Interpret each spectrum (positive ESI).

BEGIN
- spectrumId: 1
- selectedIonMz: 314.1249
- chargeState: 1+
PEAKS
87.045  0.18 "C4H7O2+" | 89.060  0.18 "C4H9O2+" | 99.045  0.18 "C5H7O2+" | 117.055  0.30 "C5H9O3+ loss of C9H11NO4" | 161.096  0.14 "C11H13O+ loss of C3H7NO6" | 163.076  0.16 "C10H11O2+ loss of C4H9NO5" | 173.096  0.22 | 177.091  0.17 "C11H13O2+ loss of C3H7NO5"
179.071  0.17 "C10H11O3+ loss of C4H9NO4" | 187.112  0.19 "C13H15O+ loss of CH5NO6" | 189.091  0.16 "C12H13O2+ loss of C2H7NO5" | 190.159  0.20 | 191.071  0.13 "C11H11O3+ loss of C3H9NO4" | 191.107  0.19 "C12H15O2+ loss of C2H5NO5" | 205.086  0.16 "C12H13O3+ loss of C2H7NO4" | 205.123  0.18 "C13H17O2+ loss of CH3NO5"
207.102  0.12 "C12H15O3+ loss of C2H5NO4" | 215.107  0.30 | 219.066  0.12 "C12H11O4+ loss of C2H9NO3" | 219.102  0.20 "C13H15O3+ loss of CH5NO4" | 233.081  0.32 "C13H13O4+ loss of CH7NO3" | 233.117  0.42 | 236.165  1.00 | 237.077  0.13 "C12H13O5+ loss of C2H7NO2"
237.113  0.16 "C13H17O4+ loss of CH3NO3" | 243.102  0.16 | 251.091  0.33 "C13H15O5+ loss of CH5NO2" | 251.128  0.44 | 254.175  0.93 | 261.076  0.18 "C14H13O5+ loss of 2 H2O + NH3" | 261.113  0.58 | 279.087  0.62 "C14H15O6+ loss of H2O + NH3"
279.123  0.66 | 296.185  0.36 | 297.097  0.57 "C14H17O7+ loss of NH3" | 297.134  0.53
END
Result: Ion formula C14H20NO7+; adduct and structure open. A better scan would help confirm this. Retention 177 s.

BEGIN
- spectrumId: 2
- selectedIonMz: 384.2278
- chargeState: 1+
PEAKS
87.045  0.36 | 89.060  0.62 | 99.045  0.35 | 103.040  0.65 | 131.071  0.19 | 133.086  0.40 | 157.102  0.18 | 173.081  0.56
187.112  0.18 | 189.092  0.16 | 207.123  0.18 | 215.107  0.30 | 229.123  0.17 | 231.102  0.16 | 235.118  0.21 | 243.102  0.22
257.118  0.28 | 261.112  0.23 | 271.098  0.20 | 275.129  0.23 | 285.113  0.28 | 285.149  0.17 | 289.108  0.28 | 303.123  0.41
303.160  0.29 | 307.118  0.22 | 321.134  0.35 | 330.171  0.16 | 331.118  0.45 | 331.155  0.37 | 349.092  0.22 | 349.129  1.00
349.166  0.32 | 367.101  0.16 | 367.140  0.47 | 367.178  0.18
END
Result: Fragments with one fitting formula: 157.102 C12H13+, 103.040 C4H7O3+, 99.045 C5H7O2+, 89.060 C4H9O2+, 87.045 C4H7O2+. Retention 202 s.

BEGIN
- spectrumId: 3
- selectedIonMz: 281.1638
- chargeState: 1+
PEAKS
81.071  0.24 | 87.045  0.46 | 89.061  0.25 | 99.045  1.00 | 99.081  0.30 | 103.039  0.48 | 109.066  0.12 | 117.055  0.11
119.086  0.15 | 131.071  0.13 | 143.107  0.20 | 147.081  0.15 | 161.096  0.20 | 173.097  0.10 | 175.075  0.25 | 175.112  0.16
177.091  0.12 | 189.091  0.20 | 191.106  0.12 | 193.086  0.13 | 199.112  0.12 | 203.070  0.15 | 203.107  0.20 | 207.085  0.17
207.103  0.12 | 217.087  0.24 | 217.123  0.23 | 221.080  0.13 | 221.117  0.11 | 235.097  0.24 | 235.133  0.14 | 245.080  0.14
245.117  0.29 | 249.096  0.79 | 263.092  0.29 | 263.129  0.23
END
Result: Fragments with one fitting formula: 119.086 C9H11+, 117.055 C5H9O3+, 109.066 C7H9O+, 103.039 C4H7O3+, 89.061 C4H9O2+, 87.045 C4H7O2+, 81.071 C6H9+. Retention 185 s.

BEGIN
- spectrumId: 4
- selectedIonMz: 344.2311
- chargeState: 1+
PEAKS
87.045  0.14 "C4H7O2+" | 89.060  1.00 "C4H9O2+" | 99.045  0.08 "C5H7O2+" | 115.040  0.03 | 117.055  0.19 "C5H9O3+" | 133.086  0.68 "C6H13O3+" | 175.076  0.03 | 177.092  0.03
177.113  0.17 "C8H17O4+ loss of C6H17NO4" | 189.091  0.03 | 193.087  0.04 | 203.071  0.03 | 203.107  0.03 | 205.087  0.03 | 207.066  0.03 | 217.087  0.04
219.102  0.03 | 231.102  0.03 | 235.096  0.05 | 239.150  0.03 | 245.081  0.04 | 245.117  0.05 | 249.077  0.04 | 253.107  0.03
263.092  0.08 | 263.126  0.05 | 267.087  0.03 | 273.113  0.04 | 281.103  0.08 | 291.087  0.08 | 291.123  0.08 | 309.098  0.17
309.134  0.09 | 327.108  0.10 | 327.143  0.03 | 327.202  0.30 "C14H31O8+ loss of NH3"
END
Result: [M+NH4]+ of C14H30O8; probably heptaethylene glycol, OCCOCCOCCOCCOCCOCCOCCO or a near isomer. Retention 173 s.
Candidates for C14H30O8 [M+NH4]+, with the chance of each: heptaethylene glycol, OCCOCCOCCOCCOCCOCCOCCO, p=14%; none of these, p=86%

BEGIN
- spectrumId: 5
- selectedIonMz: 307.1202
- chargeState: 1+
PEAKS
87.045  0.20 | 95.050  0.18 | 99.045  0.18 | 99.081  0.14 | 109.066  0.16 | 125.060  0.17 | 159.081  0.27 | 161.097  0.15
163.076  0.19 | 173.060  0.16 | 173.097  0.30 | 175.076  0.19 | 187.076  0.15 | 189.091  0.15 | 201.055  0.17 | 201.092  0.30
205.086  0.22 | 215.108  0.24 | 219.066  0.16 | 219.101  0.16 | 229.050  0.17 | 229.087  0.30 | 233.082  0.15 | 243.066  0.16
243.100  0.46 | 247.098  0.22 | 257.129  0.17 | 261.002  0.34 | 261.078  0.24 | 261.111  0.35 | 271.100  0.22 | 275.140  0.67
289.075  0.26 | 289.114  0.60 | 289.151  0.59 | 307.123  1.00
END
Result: Neutral losses: 2 H2O to 271.100, C2H6O to 261.078, C2H4O2 to 247.098. Fragments with one fitting formula: 109.066 C7H9O+, 95.050 C6H7O+, 87.045 C4H7O2+. Retention 178 s.

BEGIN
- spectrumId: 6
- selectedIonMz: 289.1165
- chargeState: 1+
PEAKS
86.097  0.02 | 93.070  0.02 "C7H9+ loss of C8H8N2O4" | 95.050  0.02 | 109.029  0.02 | 109.065  0.02 | 110.004  0.02 | 111.044  0.02 | 116.071  0.04 "C5H10NO2+ loss of C10H7NO2"
123.081  0.02 "C8H11O+ loss of C7H6N2O3" | 125.060  0.02 | 127.039  0.02 | 137.060  0.02 | 139.039  0.03 "C7H7O3+ loss of C8H10N2O" | 151.039  0.02 | 155.071  0.02 | 157.049  0.02
161.097  0.02 | 162.100  0.02 | 165.054  0.02 | 166.094  0.02 | 179.070  0.02 | 183.066  0.02 | 192.112  0.02 | 197.108  0.03 "C13H13N2+ loss of C2H4O4"
210.081  0.02 | 225.074  0.02 | 225.104  0.02 | 236.101  0.02 | 243.078  0.02 | 243.120  0.07 | 245.129  0.11 "C14H17N2O2+ loss of CO2" | 254.111  0.02
271.074  0.03 | 271.108  0.52 "C15H15N2O3+ loss of H2O" | 271.140  0.03 | 289.119  1.00 "C15H17N2O4+ precursor"
END
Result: Ion formula probably C15H17N2O4+. A better scan would help confirm this. Retention 166 s.

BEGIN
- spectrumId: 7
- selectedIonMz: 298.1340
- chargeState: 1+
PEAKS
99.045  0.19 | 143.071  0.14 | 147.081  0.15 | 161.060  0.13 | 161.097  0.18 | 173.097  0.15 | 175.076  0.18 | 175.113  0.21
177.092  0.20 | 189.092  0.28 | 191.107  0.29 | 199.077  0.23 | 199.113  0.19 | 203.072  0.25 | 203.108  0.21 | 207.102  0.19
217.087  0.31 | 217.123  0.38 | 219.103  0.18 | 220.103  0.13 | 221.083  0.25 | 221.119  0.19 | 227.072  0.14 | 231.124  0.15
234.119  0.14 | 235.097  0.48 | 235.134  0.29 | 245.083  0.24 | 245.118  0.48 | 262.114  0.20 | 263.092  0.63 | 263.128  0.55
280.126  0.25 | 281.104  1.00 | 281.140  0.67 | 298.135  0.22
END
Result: Neutral losses: H2O to 280.126, 2 H2O to 262.114, CH2O2 + H2O to 234.119. Fragments with one fitting formula: 99.045 C5H7O2+. Retention 193 s.

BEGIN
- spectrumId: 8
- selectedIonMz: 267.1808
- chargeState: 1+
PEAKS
81.071  0.15 "C6H9+ loss of C6H18O6" | 87.045  0.11 "C4H7O2+ loss of C8H20O4" | 89.060  1.00 "C4H9O2+ loss of C8H18O4" | 99.081  0.43 "C6H11O+ loss of C6H16O5" | 119.086  0.08 "C9H11+ loss of C3H16O6" | 133.086  0.82 "C6H13O3+ loss of C6H14O3" | 137.060  0.07 "C8H9O2+ loss of C4H18O4" | 145.102  0.07 "C11H13+ loss of CH14O6"
147.081  0.08 | 151.097  0.28 "C6H15O4+ loss of C6H12O2" | 157.102  0.07 | 161.060  0.10 | 161.096  0.12 | 175.076  0.08 | 175.112  0.09 | 179.070  0.09
179.107  0.06 "C11H15O2+ loss of CH12O4" | 185.133  0.07 | 189.054  0.08 | 189.091  0.09 | 189.128  0.07 | 203.071  0.08 | 203.106  0.09 | 203.143  0.14
207.065  0.09 | 207.102  0.06 | 221.079  0.08 | 231.065  0.08 | 231.101  0.09 | 231.138  0.25 | 249.003  0.22 | 249.075  0.12
249.110  0.16 | 249.149  0.12 | 249.171  0.09 "C12H25O5+ loss of H2O" | 267.181  0.23 "C12H27O6+ precursor"
END
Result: C12H27O6+; most likely C12H26O6 as [M+H]+. No structure assigned. Retention 178 s.

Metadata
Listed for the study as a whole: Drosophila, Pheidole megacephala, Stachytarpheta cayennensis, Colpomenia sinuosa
Mass spectrometer: Q Exactive
Method: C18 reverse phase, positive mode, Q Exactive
Latitude and longitude as deposited: 21.59 N, 157.96 W
Material: seawater dissolved organic matter
Extract: methanol (100%)
Dataset: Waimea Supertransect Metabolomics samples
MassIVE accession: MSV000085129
